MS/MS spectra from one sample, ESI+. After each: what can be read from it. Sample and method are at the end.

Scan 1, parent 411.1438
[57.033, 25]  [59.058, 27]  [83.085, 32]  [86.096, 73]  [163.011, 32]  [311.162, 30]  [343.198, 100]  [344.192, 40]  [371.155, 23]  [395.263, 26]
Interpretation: Small ions: 86.096 C5H12N+, 83.085 C6H11+, 57.033 C3H5O+. RT = 1360 s

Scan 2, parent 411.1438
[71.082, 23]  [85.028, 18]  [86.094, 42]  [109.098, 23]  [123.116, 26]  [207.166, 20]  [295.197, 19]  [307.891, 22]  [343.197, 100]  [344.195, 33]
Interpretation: Small ions: 123.116 C9H15+, 85.028 C4H5O2+. RT = 1368 s

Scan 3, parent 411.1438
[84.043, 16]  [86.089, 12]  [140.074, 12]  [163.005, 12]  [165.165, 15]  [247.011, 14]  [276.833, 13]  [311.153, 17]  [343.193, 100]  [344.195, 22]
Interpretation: Small ions: 84.043 C4H6NO+. RT = 1371 s

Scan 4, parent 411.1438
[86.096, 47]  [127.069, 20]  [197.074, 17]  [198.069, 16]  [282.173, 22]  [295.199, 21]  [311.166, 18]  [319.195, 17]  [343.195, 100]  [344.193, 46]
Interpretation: Small ions: 86.096 C5H12N+. RT = 1378 s

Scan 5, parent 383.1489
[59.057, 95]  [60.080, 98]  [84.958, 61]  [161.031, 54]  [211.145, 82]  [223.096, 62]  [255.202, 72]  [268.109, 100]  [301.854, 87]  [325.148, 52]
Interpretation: Ion formula probably C22H23O6+. RT = 1380 s

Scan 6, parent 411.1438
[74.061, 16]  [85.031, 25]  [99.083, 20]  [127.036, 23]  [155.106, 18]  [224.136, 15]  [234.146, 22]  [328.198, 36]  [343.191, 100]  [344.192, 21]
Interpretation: Small ions: 74.061 C3H8NO+. RT = 1389 s

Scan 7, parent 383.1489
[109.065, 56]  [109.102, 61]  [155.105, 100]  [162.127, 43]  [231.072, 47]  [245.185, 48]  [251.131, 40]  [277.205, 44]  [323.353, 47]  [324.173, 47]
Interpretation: Small ions: 162.127 C11H16N+, 109.065 C7H9O+. RT = 1390 s

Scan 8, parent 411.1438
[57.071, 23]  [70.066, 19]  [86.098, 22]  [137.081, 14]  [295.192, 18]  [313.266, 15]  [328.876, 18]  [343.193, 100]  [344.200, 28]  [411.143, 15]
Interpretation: No confident match or formula. RT = 1392 s

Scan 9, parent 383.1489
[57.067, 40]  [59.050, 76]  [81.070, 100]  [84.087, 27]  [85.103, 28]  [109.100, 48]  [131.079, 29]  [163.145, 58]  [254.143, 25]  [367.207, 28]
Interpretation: Ion formula probably C22H23O6+. RT = 1397 s

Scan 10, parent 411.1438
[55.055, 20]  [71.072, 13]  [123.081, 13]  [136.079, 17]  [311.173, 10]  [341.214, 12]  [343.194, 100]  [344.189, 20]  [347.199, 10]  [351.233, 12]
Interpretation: Ion formula probably C23H23O7+. Much of the strong signal is not assigned to this ion. RT = 1399 s

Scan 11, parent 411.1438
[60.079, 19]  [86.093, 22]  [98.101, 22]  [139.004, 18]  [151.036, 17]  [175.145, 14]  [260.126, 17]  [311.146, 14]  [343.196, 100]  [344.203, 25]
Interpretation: No annotation. RT = 1403 s

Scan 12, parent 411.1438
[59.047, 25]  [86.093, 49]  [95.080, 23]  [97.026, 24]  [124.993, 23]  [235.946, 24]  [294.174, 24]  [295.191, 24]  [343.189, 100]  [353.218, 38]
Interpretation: Not annotated. RT = 1406 s

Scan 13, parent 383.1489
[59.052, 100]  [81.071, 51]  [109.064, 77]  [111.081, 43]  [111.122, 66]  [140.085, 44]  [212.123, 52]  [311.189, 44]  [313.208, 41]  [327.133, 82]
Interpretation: Small ions: 111.081 C7H11O+, 81.071 C6H9+. RT = 1408 s

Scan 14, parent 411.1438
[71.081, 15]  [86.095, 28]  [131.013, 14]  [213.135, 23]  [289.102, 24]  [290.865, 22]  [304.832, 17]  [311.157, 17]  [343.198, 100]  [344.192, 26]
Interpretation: Not annotated. RT = 1410 s

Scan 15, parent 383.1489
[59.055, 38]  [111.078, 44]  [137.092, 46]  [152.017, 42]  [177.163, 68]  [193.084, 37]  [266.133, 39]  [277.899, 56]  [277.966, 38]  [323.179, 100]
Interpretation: Unassigned. RT = 1415 s

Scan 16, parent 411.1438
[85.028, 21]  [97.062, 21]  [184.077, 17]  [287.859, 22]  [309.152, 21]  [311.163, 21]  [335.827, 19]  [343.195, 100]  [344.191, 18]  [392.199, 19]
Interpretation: Small ions: 85.028 C4H5O2+. RT = 1420 s

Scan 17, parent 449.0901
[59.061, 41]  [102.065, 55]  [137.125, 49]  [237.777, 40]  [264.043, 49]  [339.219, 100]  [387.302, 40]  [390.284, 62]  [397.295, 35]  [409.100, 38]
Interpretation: Small ions: 102.065 C3H8N3O+, 59.061 C2H7N2+. RT = 1426 s

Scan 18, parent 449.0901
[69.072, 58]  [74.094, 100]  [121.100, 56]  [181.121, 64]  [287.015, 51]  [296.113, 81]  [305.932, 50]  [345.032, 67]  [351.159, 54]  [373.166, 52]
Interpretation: Small ions: 121.100 C9H13+. RT = 1430 s

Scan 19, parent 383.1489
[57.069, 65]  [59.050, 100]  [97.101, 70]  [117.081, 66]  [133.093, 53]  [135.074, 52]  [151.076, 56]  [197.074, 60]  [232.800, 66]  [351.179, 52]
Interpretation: Small ions: 97.101 C7H13+, 57.069 C4H9+. RT = 1432 s

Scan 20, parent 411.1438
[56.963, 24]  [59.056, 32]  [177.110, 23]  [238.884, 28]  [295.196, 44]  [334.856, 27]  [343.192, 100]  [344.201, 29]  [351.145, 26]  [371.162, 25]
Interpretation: No annotation. RT = 1438 s

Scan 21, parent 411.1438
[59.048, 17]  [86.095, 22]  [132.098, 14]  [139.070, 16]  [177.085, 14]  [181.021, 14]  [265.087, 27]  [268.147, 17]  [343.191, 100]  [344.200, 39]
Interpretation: Small ions: 59.048 C3H7O+. RT = 1445 s

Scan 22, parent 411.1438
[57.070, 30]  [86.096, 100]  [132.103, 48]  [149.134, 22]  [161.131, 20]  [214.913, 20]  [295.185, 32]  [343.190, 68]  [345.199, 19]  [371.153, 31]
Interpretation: Small ions: 161.131 C12H17+, 86.096 C5H12N+, 57.070 C4H9+. RT = 1448 s

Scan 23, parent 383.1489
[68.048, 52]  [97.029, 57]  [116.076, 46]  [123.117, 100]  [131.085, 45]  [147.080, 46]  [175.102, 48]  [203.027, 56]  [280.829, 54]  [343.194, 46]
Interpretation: Small ions: 131.085 C10H11+, 123.117 C9H15+. RT = 1450 s

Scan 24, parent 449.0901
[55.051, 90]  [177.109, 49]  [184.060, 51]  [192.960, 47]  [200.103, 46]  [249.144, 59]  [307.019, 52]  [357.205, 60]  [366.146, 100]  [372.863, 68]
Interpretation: No confident match or formula. RT = 1451 s

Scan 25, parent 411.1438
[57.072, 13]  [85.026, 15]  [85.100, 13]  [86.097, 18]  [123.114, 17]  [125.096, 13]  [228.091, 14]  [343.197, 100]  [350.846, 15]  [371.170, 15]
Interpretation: Small ions: 125.096 C8H13O+, 86.097 C5H12N+, 85.100 C6H13+. RT = 1452 s

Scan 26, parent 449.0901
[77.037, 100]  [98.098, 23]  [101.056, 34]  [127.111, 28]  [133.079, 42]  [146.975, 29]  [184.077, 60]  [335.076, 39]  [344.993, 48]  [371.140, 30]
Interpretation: Unassigned. RT = 1458 s

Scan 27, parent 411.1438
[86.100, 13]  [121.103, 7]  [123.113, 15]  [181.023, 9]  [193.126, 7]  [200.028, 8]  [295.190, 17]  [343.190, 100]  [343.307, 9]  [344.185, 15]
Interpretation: No confident match or formula. RT = 1459 s

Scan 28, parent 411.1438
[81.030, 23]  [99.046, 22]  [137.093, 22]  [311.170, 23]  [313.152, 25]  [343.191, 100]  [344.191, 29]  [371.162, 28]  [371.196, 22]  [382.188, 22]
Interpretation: Unknown. RT = 1463 s

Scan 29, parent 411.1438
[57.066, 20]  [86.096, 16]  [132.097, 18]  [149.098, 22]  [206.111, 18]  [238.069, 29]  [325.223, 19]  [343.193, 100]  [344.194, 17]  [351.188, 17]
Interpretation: Small ions: 86.096 C5H12N+. RT = 1466 s

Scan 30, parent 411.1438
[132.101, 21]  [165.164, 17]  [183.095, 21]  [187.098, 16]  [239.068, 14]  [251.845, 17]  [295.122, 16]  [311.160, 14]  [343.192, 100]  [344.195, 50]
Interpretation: Small ions: 165.164 C12H21+. RT = 1470 s

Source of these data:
Sample origin: Homo sapiens
MS platform: 6520 Quadrupole Time-of-Flight LC/MS
Study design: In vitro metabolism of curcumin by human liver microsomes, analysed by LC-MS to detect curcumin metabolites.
Preparation in this study: Curcumin incubated with human liver microsomes in vitro; analysed by LC-QTOF MS on an Agilent 6520.
Sample: setting: in vitro incubation; material: human liver microsomes; treatment: curcumin
Project: curcumin metabolite by human liver microsomes in vitro
